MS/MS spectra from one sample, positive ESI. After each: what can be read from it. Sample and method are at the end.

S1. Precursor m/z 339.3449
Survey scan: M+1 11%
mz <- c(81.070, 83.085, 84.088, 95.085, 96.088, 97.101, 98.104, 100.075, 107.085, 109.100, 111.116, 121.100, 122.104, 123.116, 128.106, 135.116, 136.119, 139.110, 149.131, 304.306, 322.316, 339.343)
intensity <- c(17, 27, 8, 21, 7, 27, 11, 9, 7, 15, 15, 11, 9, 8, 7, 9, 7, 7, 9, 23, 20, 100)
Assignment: A weak lead: FA 22:1 amide, C22H43NO, [M+H]+. What was isolated is the M+1 isotope of that ion. Estimated probability 0.91. tR 545 s. Energy setting: 27.

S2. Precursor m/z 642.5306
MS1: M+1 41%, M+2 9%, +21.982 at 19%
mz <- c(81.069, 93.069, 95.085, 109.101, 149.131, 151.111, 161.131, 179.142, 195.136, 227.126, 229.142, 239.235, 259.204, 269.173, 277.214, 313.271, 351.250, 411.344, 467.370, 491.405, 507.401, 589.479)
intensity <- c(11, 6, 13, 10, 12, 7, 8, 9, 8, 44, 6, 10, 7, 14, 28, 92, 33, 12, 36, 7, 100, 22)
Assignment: Composition C37H72NO7+; not identified further. Class: Glycerolipids. Estimated probability 0.97. tR 546 s. Energy setting: 27.
Peaks:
- 589.479: C37H65O5+
- 467.370: C28H51O5+
- 411.344: C25H47O4+
- 351.250: C21H35O4+
- 313.271: C19H37O3+
- 277.214: C18H29O2+
- 269.173: C15H25O4+
- 259.204: C18H27O+
- 239.235: C16H31O+
- 229.142: C12H21O4+
- 227.126: C12H19O4+
- 195.136: C12H19O2+
- 179.142: C12H19O+
- 161.131: C12H17+
- 151.111: C10H15O+
- 149.131: C11H17+
- 109.101: C8H13+
- 95.085: C7H11+
- 93.069: C7H9+
- 81.069: C6H9+

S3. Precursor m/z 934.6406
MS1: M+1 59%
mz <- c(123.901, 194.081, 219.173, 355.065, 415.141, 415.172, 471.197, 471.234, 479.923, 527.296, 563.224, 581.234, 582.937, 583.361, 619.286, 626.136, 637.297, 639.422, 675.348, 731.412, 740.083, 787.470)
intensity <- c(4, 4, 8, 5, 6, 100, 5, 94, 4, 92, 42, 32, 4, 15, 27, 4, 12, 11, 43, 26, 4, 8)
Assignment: [M+NH4]+ of C56H84O10; best candidate, uncertain: CC(C)(C)c1cc(CCC(=O)OCC(CO)(COC(=O)CCc2cc(C(C)(C)C)c(O)c(C(C)(C)C)c2)COC(=O)CCc2cc(C(C)(C)C)c(O)c(C(C)(C)C)c2)cc(C(C)(C)C)c1O. Estimated probability 0.69. tR 546 s. Energy setting: 27.
Peaks:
- 639.422: C39H59O7+
- 637.297: C36H45O10+
- 583.361: C35H51O7+
- 581.234: C32H37O10+
- 527.296: C31H43O7+
- 471.234: C27H35O7+
- 471.197: C26H31O8+
- 415.172: C23H27O7+
- 355.065: C15H15O10+
- 219.173: C15H23O+
- 194.081: C10H12NO3+
Chance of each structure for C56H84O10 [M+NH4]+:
- CC(C)(C)c1cc(CCC(=O)OCC(CO)(COC(=O)CCc2cc(C(C)(C)C)c(O)c(C(C)(C)C)c2)COC(=O)CCc2cc(C(C)(C)C)c(O)c(C(C)(C)C)c2)cc(C(C)(C)C)c1O, p=0.69
- not listed, p=0.31

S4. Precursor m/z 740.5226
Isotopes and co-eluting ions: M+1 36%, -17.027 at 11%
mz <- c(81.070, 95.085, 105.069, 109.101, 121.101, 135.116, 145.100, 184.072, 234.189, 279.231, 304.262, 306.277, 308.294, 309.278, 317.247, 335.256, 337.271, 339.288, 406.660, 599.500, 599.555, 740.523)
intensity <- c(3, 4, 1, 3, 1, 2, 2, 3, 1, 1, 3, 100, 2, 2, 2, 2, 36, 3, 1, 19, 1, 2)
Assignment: Tentatively LNAPE 18:2/N-18:2, CCCCCC=CCC=CCCCCCCCC(=O)NCCOP(=O)(O)OCC(O)COC(=O)CCCCCCCC=CCC=CCCCCC or a related isomer (C41H74NO8P, [M+H]+). Class: Glycerophospholipids. Estimated probability 0.62. tR 546 s. Energy setting: 27.
Peaks:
- 740.523: C41H75NO8P+ precursor
- 599.500: C39H67O4+
- 337.271: C21H37O3+
- 306.277: C20H36NO+
Chance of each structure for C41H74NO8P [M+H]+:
- LNAPE 18:2/N-18:2, CCCCCC=CCC=CCCCCCCCC(=O)NCCOP(=O)(O)OCC(O)COC(=O)CCCCCCCC=CCC=CCCCCC, p=0.62
- not listed, p=0.38

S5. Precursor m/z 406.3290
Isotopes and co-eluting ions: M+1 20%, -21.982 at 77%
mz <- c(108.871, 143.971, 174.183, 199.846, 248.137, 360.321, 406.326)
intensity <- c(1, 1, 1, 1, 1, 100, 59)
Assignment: Ion formula probably C23H45NNaO3+. Estimated probability 0.82. tR 546 s. Energy setting: 27.
Peaks:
- 406.326: C23H45NNaO3+ precursor
- 360.321: C22H43NNaO+
Chance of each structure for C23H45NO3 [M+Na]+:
- Serinolamide A, CCCCCCCCCCCCCC=CCCC(=O)N(C)C(CO)COC, p=0.14
- not listed, p=0.86

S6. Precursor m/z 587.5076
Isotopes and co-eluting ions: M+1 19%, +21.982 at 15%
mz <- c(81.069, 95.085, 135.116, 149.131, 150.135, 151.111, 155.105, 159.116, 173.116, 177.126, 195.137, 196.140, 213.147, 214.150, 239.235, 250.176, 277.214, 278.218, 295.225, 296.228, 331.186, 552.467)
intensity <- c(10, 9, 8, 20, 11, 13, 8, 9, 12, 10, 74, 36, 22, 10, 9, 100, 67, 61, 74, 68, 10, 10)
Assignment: C34H68NO6+; most likely C34H64O6 as [M+NH4]+. No structure assigned. Class: Fatty Acyls. What was isolated is the M+1 isotope of that ion. Estimated probability 0.85. tR 546 s. Energy setting: 27.

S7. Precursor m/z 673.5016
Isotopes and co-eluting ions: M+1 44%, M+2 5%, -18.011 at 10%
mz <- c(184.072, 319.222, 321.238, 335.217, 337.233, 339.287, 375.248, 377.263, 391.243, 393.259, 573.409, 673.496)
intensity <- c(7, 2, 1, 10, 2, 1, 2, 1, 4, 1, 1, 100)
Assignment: Tentative formulas, best first: C39H70NaO7+ 0.65. If right, neutral C39H70O7, [M+Na]+. If C39H70NaO7+: assigned ions: 573.409 C33H58NaO6+, 393.259 C21H38NaO5+, 391.243 C21H36NaO5+, 377.263 C21H38NaO4+, 375.248 C21H36NaO4+, 339.287 C21H39O3+, 337.233 C18H34NaO4+, 335.217 C18H32NaO4+, 321.238 C18H34NaO3+, 319.222 C18H32NaO3+. tR 547 s. Energy setting: 27.

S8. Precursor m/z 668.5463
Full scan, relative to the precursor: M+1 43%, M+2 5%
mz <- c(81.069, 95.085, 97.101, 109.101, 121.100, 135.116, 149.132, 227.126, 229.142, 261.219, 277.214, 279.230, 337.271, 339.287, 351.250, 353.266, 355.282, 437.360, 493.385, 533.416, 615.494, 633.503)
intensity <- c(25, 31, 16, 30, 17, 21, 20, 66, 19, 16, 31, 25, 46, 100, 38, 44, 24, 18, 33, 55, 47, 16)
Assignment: Ion formula probably C39H74NO7+. Estimated probability 0.78. tR 547 s. Energy setting: 27.
Peaks:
- 633.503: C39H69O6+
- 615.494: C39H67O5+
- 493.385: C30H53O5+
- 437.360: C27H49O4+
- 355.282: C21H39O4+
- 353.266: C21H37O4+
- 351.250: C21H35O4+
- 339.287: C21H39O3+
- 337.271: C21H37O3+
- 279.230: C18H31O2+
- 277.214: C18H29O2+
- 261.219: C18H29O+
- 229.142: C12H21O4+
- 227.126: C12H19O4+
- 149.132: C11H17+
- 135.116: C10H15+
- 121.100: C9H13+
- 109.101: C8H13+
- 97.101: C7H13+
- 95.085: C7H11+
- 81.069: C6H9+

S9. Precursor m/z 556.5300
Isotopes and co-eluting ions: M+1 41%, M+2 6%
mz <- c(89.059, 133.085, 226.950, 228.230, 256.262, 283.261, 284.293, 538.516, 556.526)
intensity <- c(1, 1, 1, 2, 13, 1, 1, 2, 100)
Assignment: Likely the lipid Cer 34:0;O3 (C34H69NO4, [M+H]+). Estimated probability 0.73. tR 548 s. Energy setting: 27.
Peaks:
- 556.526: C34H70NO4+ precursor
- 538.516: C34H68NO3+
- 284.293: C18H38NO+
- 283.261: C18H35O2+
- 256.262: C16H34NO+
- 228.230: C14H30NO+

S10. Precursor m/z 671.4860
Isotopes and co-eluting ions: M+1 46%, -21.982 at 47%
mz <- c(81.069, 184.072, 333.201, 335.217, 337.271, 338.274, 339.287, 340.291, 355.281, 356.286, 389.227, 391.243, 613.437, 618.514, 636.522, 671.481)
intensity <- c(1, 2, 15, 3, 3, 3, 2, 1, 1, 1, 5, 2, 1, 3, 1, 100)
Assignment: Ion formula probably C39H68NaO7+. tR 548 s. Energy setting: 27.
Peaks:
- 671.481: C39H68NaO7+ precursor
- 391.243: C21H36NaO5+
- 389.227: C21H34NaO5+
- 355.281: C21H39O4+
- 339.287: C21H39O3+
- 337.271: C21H37O3+
- 335.217: C18H32NaO4+
- 333.201: C18H30NaO4+
- 184.072: C9H12O4+•
- 81.069: C6H9+

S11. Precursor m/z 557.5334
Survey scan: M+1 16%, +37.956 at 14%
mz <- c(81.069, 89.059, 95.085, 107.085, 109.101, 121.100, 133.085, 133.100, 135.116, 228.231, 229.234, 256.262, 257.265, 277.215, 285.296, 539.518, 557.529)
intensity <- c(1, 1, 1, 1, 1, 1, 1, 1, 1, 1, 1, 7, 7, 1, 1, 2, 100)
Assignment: A weak lead: Cer 34:0;O3, C34H69NO4, [M+H]+. What was isolated is the M+1 isotope of that ion. Estimated probability 0.68. tR 548 s. Energy setting: 27.

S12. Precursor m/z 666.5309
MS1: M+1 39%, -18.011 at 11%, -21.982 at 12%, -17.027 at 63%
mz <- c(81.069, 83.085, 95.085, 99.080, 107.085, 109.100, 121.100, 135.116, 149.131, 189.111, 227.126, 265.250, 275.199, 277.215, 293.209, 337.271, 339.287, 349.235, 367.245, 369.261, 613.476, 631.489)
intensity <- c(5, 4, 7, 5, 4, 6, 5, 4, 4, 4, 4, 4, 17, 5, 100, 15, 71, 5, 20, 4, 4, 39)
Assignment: C39H72NO7+; most likely C39H68O7 as [M+NH4]+. No structure assigned. Estimated probability 0.80. tR 548 s. Energy setting: 27.
Peaks:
- 631.489: C39H67O6+
- 367.245: C21H35O5+
- 349.235: C21H33O4+
- 339.287: C21H39O3+
- 337.271: C21H37O3+
- 293.209: C18H29O3+
- 277.215: C18H29O2+
- 275.199: C18H27O2+
- 265.250: C18H33O+
- 227.126: C12H19O4+
- 135.116: C10H15+
- 121.100: C9H13+
- 109.100: C8H13+
- 107.085: C8H11+
- 99.080: C6H11O+
- 95.085: C7H11+
- 81.069: C6H9+

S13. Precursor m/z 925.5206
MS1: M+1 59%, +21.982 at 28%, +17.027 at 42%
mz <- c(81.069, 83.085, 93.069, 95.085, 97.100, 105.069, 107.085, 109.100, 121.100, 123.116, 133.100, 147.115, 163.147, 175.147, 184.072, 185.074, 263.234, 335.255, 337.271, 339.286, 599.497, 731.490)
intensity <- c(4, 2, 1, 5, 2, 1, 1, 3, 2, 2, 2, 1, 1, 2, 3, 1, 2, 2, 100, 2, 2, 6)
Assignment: Likely DLCL 36:4, CCCCCC=CC=CCCCCCCCCC(=O)OCC(O)COP(=O)(O)OCC(O)COP(=O)(O)OCC(O)COC(=O)CCCCCCCCC=CC=CCCCCC or a close isomer (C45H82O15P2, [M+H]+). Class: Glycerophospholipids. Estimated probability 0.74. tR 548 s. Energy setting: 27.
Peaks:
- 337.271: C21H37O3+
- 95.085: C7H11+
- 81.069: C6H9+
Chance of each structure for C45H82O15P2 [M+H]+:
- DLCL 36:4, CCCCCC=CC=CCCCCCCCCC(=O)OCC(O)COP(=O)(O)OCC(O)COP(=O)(O)OCC(O)COC(=O)CCCCCCCCC=CC=CCCCCC, p=0.39
- not listed, p=0.61

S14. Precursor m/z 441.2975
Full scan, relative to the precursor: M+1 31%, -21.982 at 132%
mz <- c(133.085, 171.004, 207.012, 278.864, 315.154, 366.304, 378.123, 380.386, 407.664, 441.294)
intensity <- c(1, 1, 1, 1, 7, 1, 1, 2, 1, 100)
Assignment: C26H42NaO4+; most likely C26H42O4 as [M+Na]+. No structure assigned. Class: Benzene and substituted derivatives. Estimated probability 0.70. tR 548 s. Energy setting: 27.
Peaks:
- 441.294: C26H42NaO4+ precursor
- 315.154: C17H24NaO4+
Chance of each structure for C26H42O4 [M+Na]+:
- Diisononyl phthalate, CC(C)CCCCCCOC(=O)c1ccccc1C(=O)OCCCCCCC(C)C, p=0.33
- Bis(3,5,5-trimethylhexyl) phthalate, CC(CCOC(=O)c1ccccc1C(=O)OCCC(C)CC(C)(C)C)CC(C)(C)C, p=0.05
- bis(2-ethylheptyl) benzene-1,2-dicarboxylate, CCCCCC(CC)COC(=O)c1ccccc1C(=O)OCC(CC)CCCCC, p=0.05
- not listed, p=0.57

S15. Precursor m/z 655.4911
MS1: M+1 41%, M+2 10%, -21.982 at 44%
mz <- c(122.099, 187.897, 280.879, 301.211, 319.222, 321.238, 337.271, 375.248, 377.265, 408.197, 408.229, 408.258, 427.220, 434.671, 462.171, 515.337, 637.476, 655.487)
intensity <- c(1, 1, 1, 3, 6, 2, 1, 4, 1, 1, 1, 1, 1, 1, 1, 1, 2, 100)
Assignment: Ion formula probably C39H68NaO6+. Estimated probability 0.63. tR 548 s. Energy setting: 27.
Peaks:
- 655.487: C39H68NaO6+ precursor
- 637.476: C39H66NaO5+
- 375.248: C21H36NaO4+
- 337.271: C21H37O3+
- 321.238: C18H34NaO3+
- 319.222: C18H32NaO3+
- 301.211: C18H30NaO2+

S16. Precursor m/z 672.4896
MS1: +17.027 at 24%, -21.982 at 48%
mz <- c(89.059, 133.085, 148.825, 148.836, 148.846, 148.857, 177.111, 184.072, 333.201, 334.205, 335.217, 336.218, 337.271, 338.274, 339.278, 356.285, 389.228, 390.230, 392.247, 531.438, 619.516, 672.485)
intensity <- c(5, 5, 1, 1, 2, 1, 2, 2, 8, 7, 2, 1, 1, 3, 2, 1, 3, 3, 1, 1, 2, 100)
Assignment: Ion formula probably C33H70NO12+. The call may need more than this one scan. tR 549 s. Energy setting: 27.

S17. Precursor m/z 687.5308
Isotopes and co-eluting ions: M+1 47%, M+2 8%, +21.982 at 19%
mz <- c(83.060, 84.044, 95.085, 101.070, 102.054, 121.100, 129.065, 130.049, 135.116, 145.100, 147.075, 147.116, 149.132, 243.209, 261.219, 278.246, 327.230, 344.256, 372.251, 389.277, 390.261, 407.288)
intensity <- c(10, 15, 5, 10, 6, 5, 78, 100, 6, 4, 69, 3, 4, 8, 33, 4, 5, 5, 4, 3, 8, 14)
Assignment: Tentatively CCCCCC=CCC=CCCCCCCCC(=O)OC(C)CCCC=CCC=CCCCCCCCC(=O)NC(CCC(N)=O)C(=O)O or a related isomer (C41H70N2O6, [M+H]+). Class: Carboxylic acids and derivatives. Estimated probability 0.52. tR 549 s. Energy setting: 27.
Peaks:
- 407.288: C23H39N2O4+
- 390.261: C23H36NO4+
- 344.256: C22H34NO2+
- 327.230: C22H31O2+
- 278.246: C18H32NO+
- 261.219: C18H29O+
- 243.209: C18H27+
- 147.075: C5H11N2O3+
- 135.116: C10H15+
- 130.049: C5H8NO3+
- 129.065: C5H9N2O2+
- 121.100: C9H13+
- 102.054: C4H8NO2+
- 101.070: C4H9N2O+
- 95.085: C7H11+
- 84.044: C4H6NO+
- 83.060: C4H7N2+
Chance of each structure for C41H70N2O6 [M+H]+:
- CCCCCC=CCC=CCCCCCCCC(=O)OC(C)CCCC=CCC=CCCCCCCCC(=O)NC(CCC(N)=O)C(=O)O, p=0.29
- CCCCCC=CCC=CCCCCCCCC(=O)OC(C=CCC=CCCCCC)CCCCCCC(=O)NC(CCC(N)=O)C(=O)O (in silico), p=0.04
- not listed, p=0.67

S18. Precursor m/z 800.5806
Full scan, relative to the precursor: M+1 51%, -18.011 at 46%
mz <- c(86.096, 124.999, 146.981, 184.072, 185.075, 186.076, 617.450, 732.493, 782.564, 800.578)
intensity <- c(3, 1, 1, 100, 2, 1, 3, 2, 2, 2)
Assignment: Ion formula probably C44H83NO9P+. Class: Glycerophospholipids. Estimated probability 0.88. tR 549 s. Energy setting: 27.
Peaks:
- 800.578: C44H83NO9P+ precursor
- 184.072: C5H15NO4P+

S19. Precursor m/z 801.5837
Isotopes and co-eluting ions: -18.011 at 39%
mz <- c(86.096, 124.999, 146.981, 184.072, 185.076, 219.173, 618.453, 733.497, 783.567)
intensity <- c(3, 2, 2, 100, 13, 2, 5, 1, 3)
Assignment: Likely the lipid PC 36:3;O (C44H82NO9P, [M+H]+). What was isolated is the M+1 isotope of that ion. Estimated probability 0.81. tR 550 s. Energy setting: 27.

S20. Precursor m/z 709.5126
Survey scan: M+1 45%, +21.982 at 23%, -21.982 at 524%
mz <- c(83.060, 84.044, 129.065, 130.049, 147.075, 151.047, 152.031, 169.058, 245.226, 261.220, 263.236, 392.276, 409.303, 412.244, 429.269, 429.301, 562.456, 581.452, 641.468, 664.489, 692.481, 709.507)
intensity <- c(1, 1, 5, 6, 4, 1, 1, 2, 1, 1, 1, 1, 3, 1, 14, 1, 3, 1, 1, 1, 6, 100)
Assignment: C41H70N2NaO6+; most likely C41H70N2O6 as [M+Na]+. No structure assigned. Estimated probability 0.73. tR 550 s. Energy setting: 27.
Peaks:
- 709.507: C41H70N2NaO6+ precursor
- 692.481: C41H67NNaO6+
- 664.489: C40H67NNaO5+
- 429.269: C23H38N2NaO4+
- 412.244: C23H35NNaO4+
- 409.303: C23H41N2O4+
- 263.236: C18H31O+
- 261.220: C18H29O+
- 169.058: C5H10N2NaO3+
- 152.031: C5H7NNaO3+
- 151.047: C5H8N2NaO2+
- 147.075: C5H11N2O3+
- 130.049: C5H8NO3+
- 129.065: C5H9N2O2+
- 84.044: C4H6NO+
- 83.060: C4H7N2+
Chance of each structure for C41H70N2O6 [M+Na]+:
- CCCCCC=CCC=CCCCCCCCC(=O)OC(C)CCCC=CCC=CCCCCCCCC(=O)NC(CCC(N)=O)C(=O)O, p=0.35
- not listed, p=0.65

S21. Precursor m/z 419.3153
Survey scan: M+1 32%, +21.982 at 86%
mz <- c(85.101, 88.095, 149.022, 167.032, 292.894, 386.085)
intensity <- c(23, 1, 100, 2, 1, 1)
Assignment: Tentatively Diisononyl phthalate, CC(C)CCCCCCOC(=O)c1ccccc1C(=O)OCCCCCCC(C)C or a related isomer (C26H42O4, [M+H]+). Class: Benzene and substituted derivatives. Estimated probability 0.52. tR 550 s. Energy setting: 27.
Peaks:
- 149.022: C8H5O3+
- 85.101: C6H13+
Chance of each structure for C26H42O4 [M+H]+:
- Diisononyl phthalate, CC(C)CCCCCCOC(=O)c1ccccc1C(=O)OCCCCCCC(C)C, p=0.52
- Bis(3,5,5-trimethylhexyl) phthalate, CC(CCOC(=O)c1ccccc1C(=O)OCCC(C)CC(C)(C)C)CC(C)(C)C, p=0.06
- Dinonyl phthalate, CCCCCCCCCOC(=O)c1ccccc1C(=O)OCCCCCCCCC, p=0.05
- not listed, p=0.37

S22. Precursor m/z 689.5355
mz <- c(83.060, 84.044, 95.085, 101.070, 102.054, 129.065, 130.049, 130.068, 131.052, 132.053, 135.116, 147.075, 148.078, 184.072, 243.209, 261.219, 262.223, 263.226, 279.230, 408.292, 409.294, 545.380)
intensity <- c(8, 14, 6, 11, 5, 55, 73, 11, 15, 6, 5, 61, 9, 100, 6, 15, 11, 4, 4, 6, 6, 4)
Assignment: By mass alone: 147.075 C5H11N2O3+, 130.049 C5H8NO3+, 129.065 C5H9N2O2+, 101.070 C4H9N2O+, 95.085 C7H11+, 84.044 C4H6NO+, 83.060 C4H7N2+. The spectrum may be mixed. tR 550 s. Energy setting: 27.

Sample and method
Organism: Helicoverpa armigera
Acquired on: Thermo Fusion Tribrid Orbitrap
Treatment: artificial diet (control)
Time: early response (0.5-6 h)
Method: positive mode
Medium: artificial diet
Material: whole larvae
Sample metadata: sample source: Early
Title: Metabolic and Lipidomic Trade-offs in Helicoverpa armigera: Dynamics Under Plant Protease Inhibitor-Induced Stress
